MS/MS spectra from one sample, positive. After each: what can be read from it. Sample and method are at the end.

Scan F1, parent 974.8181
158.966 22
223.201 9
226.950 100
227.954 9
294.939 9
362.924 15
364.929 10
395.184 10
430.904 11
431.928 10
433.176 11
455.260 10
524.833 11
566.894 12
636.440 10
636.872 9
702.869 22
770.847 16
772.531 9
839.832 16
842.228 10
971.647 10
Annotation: Ion formula probably C63H108NO6+. Much of the strong signal is not assigned to this ion. RT 8.1 min.

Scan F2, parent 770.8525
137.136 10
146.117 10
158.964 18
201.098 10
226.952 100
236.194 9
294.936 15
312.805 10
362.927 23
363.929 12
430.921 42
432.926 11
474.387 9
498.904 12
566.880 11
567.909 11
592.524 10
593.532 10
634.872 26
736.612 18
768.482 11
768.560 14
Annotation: Likely salt cluster ion: C11H7O18F6Na10+. This scan alone may not settle the call. (p = 0.88). RT 8.3 min.

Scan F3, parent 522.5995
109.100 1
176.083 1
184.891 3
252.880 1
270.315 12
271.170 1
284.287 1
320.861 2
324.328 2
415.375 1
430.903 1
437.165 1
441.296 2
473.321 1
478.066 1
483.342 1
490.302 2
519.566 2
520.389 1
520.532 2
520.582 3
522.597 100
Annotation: Ion formula probably C36H76N+. This scan alone may not settle the call. RT 8.4 min.

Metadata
Source: Cyanobacteria
Mass spectrometer: maXis
Preparation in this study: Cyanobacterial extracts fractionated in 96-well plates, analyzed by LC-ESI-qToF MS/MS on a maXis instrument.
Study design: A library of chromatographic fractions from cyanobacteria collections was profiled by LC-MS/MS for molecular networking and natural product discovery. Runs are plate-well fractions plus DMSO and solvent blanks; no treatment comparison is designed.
Method: LC-ESI-qToF MS/MS, maXis
Project: Cyanobacteria
MassIVE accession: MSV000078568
